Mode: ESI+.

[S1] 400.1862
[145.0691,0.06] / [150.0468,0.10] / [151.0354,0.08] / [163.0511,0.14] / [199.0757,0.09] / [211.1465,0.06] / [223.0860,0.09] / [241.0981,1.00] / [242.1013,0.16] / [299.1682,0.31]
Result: Ion C21H26N3O5+, likely [M+H]+ of C21H25N3O5; structure open. Likely class: Carboxylic acids and derivatives. Estimated probability 0.74. Retention time: 4.2 min.
Annotated peaks: 151.0354 C3H7N2O5+ | 163.0511 C8H7N2O2+ | 199.0757 C13H11O2+ | 223.0860 C14H11N2O+ | 241.0981 C14H13N2O2+

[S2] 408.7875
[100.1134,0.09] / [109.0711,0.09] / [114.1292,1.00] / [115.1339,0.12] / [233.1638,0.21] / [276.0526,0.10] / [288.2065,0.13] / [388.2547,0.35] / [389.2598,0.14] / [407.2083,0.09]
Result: Not annotated. Retention time: 4.2 min.

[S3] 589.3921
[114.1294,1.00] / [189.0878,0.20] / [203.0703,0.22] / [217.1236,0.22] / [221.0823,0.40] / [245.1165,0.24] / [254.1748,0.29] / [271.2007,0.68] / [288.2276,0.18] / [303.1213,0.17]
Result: Ion C27H53N6O8+, likely [M+H]+ of C27H52N6O8; structure open. This scan alone may not settle the call. Estimated probability 0.83. Retention time: 4.2 min.
Annotated peaks: 203.0703 C12H11O3+ | 217.1236 C14H17O2+ | 254.1748 C14H24NO3+ | 303.1213 C13H15N6O3+

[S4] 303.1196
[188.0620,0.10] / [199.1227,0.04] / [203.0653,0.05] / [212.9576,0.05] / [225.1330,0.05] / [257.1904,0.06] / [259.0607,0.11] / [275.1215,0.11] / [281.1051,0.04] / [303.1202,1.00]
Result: Tentative composition C15H20NaO5+. This scan alone may not settle the call. Retention time: 4.2 min.

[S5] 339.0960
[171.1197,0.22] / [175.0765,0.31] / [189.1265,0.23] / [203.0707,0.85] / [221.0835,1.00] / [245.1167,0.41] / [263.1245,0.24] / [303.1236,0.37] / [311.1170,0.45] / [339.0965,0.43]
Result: Composition C15H21ClNaO5+; not identified further. This scan alone may not settle the call. Much of the strong signal is not assigned to this ion. Retention time: 4.3 min.

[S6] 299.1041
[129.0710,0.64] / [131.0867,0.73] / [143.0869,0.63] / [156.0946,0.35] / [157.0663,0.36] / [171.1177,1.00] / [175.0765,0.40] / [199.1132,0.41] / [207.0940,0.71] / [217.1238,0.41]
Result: Tentative composition C15H20ClO4+. Estimated probability 0.82. Retention time: 4.3 min.
Annotated peaks: 129.0710 C10H9+ | 131.0867 C10H11+ | 156.0946 C12H12+• | 171.1177 C13H15+ | 175.0765 C11H11O2+ | 199.1132 C14H15O+ | 207.0940 C13H16Cl+ | 217.1238 C14H17O2+
Structure candidates, most likely first: Heptelidic acid chlorohydrin, CC(C)C1CCC(O)(CCl)C2C(=O)OCC(C(=O)O)=CC12 as [M+H-H2O]+ 0.29 | CC(C)C1CC=C(CCl)C2C(=O)OCC(C(=O)O)=CC21 as [M+H]+ (in silico) 0.03 | something else 0.68

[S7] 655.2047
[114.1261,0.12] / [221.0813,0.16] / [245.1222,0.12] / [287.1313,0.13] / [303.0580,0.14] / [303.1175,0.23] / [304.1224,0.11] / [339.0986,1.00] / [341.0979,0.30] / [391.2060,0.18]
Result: Tentative composition C30H42Cl2NaO10+. This scan alone may not settle the call. Estimated probability 0.86. Retention time: 4.3 min.
Annotated peaks: 221.0813 C12H13O4+ | 303.0580 C20H12ClO+ | 303.1175 C24H15+

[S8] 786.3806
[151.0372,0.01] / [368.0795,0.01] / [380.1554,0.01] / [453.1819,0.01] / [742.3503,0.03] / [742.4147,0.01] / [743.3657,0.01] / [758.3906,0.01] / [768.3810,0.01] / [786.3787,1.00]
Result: Tentative composition C39H53N7NaO9+. This scan alone may not settle the call. Estimated probability 0.80. Retention time: 4.4 min.
Annotated peaks: 453.1819 C28H25N2O4+ | 786.3787 C39H53N7NaO9+ precursor
Structure candidates for C39H53N7O9 [M+Na]+, most likely first: Talaromin A, CCC(C)C1NC(=O)C(C)NC(=O)C(C(C)O)NC(=O)C(Cc2ccc(O)cc2)NC(=O)C(C(C)C)NC(=O)c2ccccc2NC(=O)C2CCCN2C1=O 0.10 | something else 0.90

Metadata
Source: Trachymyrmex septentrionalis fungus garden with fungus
Mass spectrometer: maXis
This injection: material: fungus garden; extract: dichloromethane-methanol 2:1; strain: JKS1884; method: C18 reverse phase, ESI positive, maXis Q-TOF
Study: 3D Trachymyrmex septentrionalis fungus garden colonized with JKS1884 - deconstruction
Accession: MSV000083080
